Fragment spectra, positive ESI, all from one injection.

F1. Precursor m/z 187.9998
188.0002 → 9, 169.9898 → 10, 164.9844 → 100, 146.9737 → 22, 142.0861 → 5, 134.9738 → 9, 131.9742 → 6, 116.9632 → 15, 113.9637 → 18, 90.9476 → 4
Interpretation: Likely inorganic or metal-containing ion. (p = 0.80). Retention time: 1.0 min.

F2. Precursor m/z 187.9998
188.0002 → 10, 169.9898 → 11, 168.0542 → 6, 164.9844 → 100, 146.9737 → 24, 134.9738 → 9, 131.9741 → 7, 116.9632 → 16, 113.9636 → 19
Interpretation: Likely inorganic or metal-containing ion. (p = 0.80). Retention time: 1.1 min.

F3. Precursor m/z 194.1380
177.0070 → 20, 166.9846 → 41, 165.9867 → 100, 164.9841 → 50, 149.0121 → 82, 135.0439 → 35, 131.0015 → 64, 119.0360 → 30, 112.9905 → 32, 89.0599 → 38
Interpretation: Best ion formula, uncertain: C8H20NO4+. This scan alone may not settle the call. Some main peaks are unassigned, so the spectrum may be mixed. Retention time: 1.0 min.

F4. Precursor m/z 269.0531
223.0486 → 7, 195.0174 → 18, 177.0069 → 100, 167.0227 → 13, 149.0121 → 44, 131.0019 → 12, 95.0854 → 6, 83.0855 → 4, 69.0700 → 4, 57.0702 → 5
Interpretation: Likely metal adduct ion. (p = 0.77). Retention time: 1.0 min.

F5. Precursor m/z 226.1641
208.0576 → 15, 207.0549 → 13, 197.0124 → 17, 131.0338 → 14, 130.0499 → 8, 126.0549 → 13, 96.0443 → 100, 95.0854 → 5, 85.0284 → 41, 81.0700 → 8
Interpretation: Best ion formula, uncertain: C9H24NO5+. The call may need more than this one scan. (p = 0.55). Retention time: 0.9 min.
Fragment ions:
  m/z 81.0700 C6H9+ (loss of C3H15NO5)
  m/z 85.0284 C4H5O2+ (loss of C5H19NO3)
  m/z 95.0854 C7H11+ (loss of C2H13NO5)

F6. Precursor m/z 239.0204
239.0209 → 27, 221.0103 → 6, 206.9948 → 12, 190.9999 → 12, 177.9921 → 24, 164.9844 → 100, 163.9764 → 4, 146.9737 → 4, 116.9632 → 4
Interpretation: Probably not a sample metabolite as such: iron adduct ion, FeC6H15O6+. (p = 0.93). Retention time: 0.9 min.

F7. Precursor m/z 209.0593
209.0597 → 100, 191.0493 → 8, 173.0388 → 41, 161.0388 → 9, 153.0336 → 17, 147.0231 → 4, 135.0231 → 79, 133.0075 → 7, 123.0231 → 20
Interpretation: Probably not a sample metabolite as such: calcium adduct ion, CaC8H13N2O2+. This scan alone may not settle the call. (p = 0.69). Retention time: 0.9 min.

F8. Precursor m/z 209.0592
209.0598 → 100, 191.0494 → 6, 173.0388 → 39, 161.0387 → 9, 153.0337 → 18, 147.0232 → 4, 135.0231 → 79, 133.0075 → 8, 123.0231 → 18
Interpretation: Probably not a sample metabolite as such: calcium adduct ion, CaC8H13N2O2+. This scan alone may not settle the call. (p = 0.69). Retention time: 1.0 min.

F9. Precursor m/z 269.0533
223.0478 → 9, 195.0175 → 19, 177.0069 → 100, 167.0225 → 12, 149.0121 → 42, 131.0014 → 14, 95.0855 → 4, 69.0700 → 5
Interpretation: Likely metal adduct ion. (p = 0.77). Retention time: 1.1 min.

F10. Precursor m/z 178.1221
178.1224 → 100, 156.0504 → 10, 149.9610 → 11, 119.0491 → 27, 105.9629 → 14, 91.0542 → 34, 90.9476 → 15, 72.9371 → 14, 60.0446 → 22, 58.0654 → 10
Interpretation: C11H16NO+; most likely C11H15NO as [M+H]+. No structure assigned. Retention time: 1.0 min.

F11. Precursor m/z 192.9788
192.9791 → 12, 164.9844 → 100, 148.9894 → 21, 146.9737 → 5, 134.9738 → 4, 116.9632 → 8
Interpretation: Likely inorganic or metal-containing ion. (p = 0.80). Retention time: 1.1 min.

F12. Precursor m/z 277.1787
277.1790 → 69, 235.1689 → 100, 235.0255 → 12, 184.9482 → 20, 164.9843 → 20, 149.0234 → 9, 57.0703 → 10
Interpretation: Best ion formula, uncertain: C17H25O3+. (p = 0.68). Retention time: 1.0 min.
Fragment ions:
  m/z 57.0703 C4H9+
  m/z 149.0234 C8H5O3+ (loss of C9H20)
  m/z 235.1689 C15H23O2+ (loss of C2H2O)
  m/z 277.1790 C17H25O3+ (precursor)
Chance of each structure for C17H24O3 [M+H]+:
  (2,6-ditert-butyl-4-formylphenyl) acetate, CC(=O)Oc1c(C(C)(C)C)cc(C=O)cc1C(C)(C)C: 13%
  (2,4-ditert-butyl-6-formylphenyl) acetate, CC(=O)Oc1c(C=O)cc(C(C)(C)C)cc1C(C)(C)C: 5%
  not listed: 82%

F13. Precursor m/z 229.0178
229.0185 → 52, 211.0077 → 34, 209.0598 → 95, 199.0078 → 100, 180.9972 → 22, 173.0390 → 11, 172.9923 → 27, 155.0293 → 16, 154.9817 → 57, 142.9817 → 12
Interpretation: Precursor loses H2O to 211.0077, CH2O to 199.0078. Retention time: 1.1 min.

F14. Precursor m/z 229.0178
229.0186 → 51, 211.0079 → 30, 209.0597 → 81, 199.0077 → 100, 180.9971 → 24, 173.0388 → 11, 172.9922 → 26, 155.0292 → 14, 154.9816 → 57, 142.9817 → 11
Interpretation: Precursor loses H2O to 211.0079, CH2O to 199.0077. Retention time: 1.0 min.

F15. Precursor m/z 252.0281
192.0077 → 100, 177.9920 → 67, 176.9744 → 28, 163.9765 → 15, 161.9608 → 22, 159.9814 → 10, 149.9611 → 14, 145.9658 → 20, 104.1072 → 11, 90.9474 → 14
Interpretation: Probably not a sample metabolite as such: iron adduct ion, FeC7H16O6+. (p = 0.90). Retention time: 1.1 min.

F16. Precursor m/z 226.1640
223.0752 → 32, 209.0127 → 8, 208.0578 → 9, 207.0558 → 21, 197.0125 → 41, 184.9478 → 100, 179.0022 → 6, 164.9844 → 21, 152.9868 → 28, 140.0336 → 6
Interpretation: No confident match or formula. Retention time: 1.1 min.

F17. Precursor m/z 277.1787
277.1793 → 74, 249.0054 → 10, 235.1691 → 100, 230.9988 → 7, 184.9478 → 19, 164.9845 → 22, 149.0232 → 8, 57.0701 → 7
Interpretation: Best ion formula, uncertain: C17H25O3+. (p = 0.68). Retention time: 0.9 min.
Fragment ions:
  m/z 57.0701 C4H9+
  m/z 149.0232 C8H5O3+ (loss of C9H20)
  m/z 235.1691 C15H23O2+ (loss of C2H2O)
  m/z 277.1793 C17H25O3+ (precursor)
Chance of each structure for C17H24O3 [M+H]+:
  (2,6-ditert-butyl-4-formylphenyl) acetate, CC(=O)Oc1c(C(C)(C)C)cc(C=O)cc1C(C)(C)C: 13%
  (2,4-ditert-butyl-6-formylphenyl) acetate, CC(=O)Oc1c(C=O)cc(C(C)(C)C)cc1C(C)(C)C: 5%
  not listed: 82%

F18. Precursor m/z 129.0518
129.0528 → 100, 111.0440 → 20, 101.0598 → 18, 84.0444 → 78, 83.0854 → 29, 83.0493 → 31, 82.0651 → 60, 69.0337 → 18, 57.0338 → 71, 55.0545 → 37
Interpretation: Small ions: 84.0444 C4H6NO+, 57.0338 C3H5O+. Retention time: 1.0 min.

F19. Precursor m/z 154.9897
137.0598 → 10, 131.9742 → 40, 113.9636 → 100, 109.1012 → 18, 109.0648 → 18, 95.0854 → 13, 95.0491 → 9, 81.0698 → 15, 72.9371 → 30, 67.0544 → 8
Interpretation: Probably not a sample metabolite as such: iron adduct ion, FeC4H7N2O+. (p = 0.95). Retention time: 0.9 min.

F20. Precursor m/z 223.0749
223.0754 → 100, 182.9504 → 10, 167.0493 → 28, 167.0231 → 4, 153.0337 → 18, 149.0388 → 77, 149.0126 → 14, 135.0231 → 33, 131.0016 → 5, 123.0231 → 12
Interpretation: Best ion formula, uncertain: C10H16NaO2S+. Another ion of the same compound would help confirm this. (p = 0.68). Retention time: 1.1 min.
Fragment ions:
  m/z 123.0231 C5H8NaS+ (loss of C5H8O2)
  m/z 135.0231 C6H8NaS+ (loss of C4H8O2)
  m/z 149.0388 C7H10NaS+ (loss of C3H6O2)
  m/z 153.0337 C6H10NaOS+ (loss of C4H6O)
  m/z 167.0493 C7H12NaOS+ (loss of C3H4O)
  m/z 223.0754 C10H16NaO2S+ (precursor)

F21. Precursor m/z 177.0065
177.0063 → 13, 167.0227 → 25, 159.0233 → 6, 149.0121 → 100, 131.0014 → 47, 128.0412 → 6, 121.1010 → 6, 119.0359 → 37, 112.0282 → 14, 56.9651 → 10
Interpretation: Likely metal adduct ion. (p = 0.84). Retention time: 1.1 min.

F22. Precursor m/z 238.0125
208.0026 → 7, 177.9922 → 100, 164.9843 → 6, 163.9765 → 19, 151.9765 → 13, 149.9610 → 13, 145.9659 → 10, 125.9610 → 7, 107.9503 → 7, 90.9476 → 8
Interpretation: Likely inorganic or metal-containing ion. (p = 0.80). Retention time: 1.1 min.

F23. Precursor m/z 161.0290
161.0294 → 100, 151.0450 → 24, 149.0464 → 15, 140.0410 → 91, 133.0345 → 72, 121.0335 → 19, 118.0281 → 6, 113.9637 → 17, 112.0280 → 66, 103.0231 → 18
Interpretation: Probably not a sample metabolite as such: magnesium adduct ion, MgC5H8NO2Na+. (p = 0.67). Retention time: 1.1 min.

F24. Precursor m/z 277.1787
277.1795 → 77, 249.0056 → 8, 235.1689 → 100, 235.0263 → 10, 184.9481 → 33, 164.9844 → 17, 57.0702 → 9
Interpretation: Best ion formula, uncertain: C17H25O3+. (p = 0.68). Retention time: 1.1 min.
Fragment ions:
  m/z 57.0702 C4H9+
  m/z 235.1689 C15H23O2+ (loss of C2H2O)
  m/z 277.1795 C17H25O3+ (precursor)
Chance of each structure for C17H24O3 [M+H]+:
  (2,6-ditert-butyl-4-formylphenyl) acetate, CC(=O)Oc1c(C(C)(C)C)cc(C=O)cc1C(C)(C)C: 13%
  (2,4-ditert-butyl-6-formylphenyl) acetate, CC(=O)Oc1c(C=O)cc(C(C)(C)C)cc1C(C)(C)C: 5%
  not listed: 82%

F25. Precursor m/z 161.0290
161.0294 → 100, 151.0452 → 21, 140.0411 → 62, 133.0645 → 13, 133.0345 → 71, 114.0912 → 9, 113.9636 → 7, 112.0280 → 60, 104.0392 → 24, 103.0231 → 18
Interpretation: Probably not a sample metabolite as such: magnesium adduct ion, MgC5H8NO2Na+. (p = 0.67). Retention time: 0.9 min.

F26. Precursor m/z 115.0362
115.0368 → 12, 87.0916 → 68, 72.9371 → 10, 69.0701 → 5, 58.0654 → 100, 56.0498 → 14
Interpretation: Unknown. Retention time: 1.1 min.

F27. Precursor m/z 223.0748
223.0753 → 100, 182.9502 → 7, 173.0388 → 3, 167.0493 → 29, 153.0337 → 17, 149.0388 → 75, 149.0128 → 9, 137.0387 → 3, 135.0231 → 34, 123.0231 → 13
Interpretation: Best ion formula, uncertain: C10H16NaO2S+. Another ion of the same compound would help confirm this. (p = 0.85). Retention time: 1.0 min.
Fragment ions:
  m/z 123.0231 C5H8NaS+ (loss of C5H8O2)
  m/z 135.0231 C6H8NaS+ (loss of C4H8O2)
  m/z 137.0387 C6H10NaS+ (loss of C4H6O2)
  m/z 149.0388 C7H10NaS+ (loss of C3H6O2)
  m/z 153.0337 C6H10NaOS+ (loss of C4H6O)
  m/z 167.0493 C7H12NaOS+ (loss of C3H4O)
  m/z 223.0753 C10H16NaO2S+ (precursor)

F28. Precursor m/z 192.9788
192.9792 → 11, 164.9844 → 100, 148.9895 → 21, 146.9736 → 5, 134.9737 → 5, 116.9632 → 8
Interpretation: Likely inorganic or metal-containing ion. (p = 0.80). Retention time: 1.0 min.

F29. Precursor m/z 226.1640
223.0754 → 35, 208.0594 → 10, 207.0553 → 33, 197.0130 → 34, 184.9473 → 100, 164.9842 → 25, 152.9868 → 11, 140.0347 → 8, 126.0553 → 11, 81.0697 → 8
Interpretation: Small ions: 81.0697 C6H9+. Retention time: 1.0 min.

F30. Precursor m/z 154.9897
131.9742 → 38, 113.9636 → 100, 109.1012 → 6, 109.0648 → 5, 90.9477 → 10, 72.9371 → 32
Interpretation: Likely inorganic or metal-containing ion. (p = 0.80). Retention time: 1.0 min.

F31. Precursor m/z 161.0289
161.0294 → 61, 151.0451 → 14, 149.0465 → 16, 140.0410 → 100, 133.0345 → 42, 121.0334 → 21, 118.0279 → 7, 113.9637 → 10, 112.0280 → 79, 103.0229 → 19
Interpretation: Probably not a sample metabolite as such: magnesium adduct ion, MgC5H8NO2Na+. (p = 0.67). Retention time: 1.0 min.

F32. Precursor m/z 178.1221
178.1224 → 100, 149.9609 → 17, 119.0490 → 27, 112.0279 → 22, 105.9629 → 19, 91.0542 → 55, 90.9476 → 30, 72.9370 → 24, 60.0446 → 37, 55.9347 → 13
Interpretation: C11H16NO+; most likely C11H15NO as [M+H]+. No structure assigned. Retention time: 1.1 min.

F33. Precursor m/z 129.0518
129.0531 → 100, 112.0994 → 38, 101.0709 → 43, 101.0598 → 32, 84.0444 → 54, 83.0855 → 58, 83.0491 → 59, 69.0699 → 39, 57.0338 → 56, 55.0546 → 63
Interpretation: Best ion formula, uncertain: C4H10NaO3+. Retention time: 1.1 min.

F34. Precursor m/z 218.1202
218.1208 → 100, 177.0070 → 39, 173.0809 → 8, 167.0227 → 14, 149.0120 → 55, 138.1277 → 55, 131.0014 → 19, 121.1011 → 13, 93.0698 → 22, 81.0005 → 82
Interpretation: Best ion formula, uncertain: C10H20NO2S+. (p = 0.58). Retention time: 1.1 min.
Fragment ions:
  m/z 81.0005 CH5O2S+ (loss of C9H15N)
  m/z 93.0698 C7H9+ (loss of C3H11NO2S)
  m/z 121.1011 C9H13+ (loss of CH7NO2S)
  m/z 138.1277 C9H16N+ (loss of CH4O2S)
  m/z 218.1208 C10H20NO2S+ (precursor)
Chance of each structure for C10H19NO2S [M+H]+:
  9-methylsulfonylnonanenitrile, CS(=O)(=O)CCCCCCCCC#N: 44%
  not listed: 56%

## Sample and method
Organism listed for the study: Mammalia
Acquired on: Q Exactive
Study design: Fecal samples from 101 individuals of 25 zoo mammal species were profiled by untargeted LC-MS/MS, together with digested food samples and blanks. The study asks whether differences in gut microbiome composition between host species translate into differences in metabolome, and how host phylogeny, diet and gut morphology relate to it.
Method: LC-MS/MS, Q Exactive, DDA
Study: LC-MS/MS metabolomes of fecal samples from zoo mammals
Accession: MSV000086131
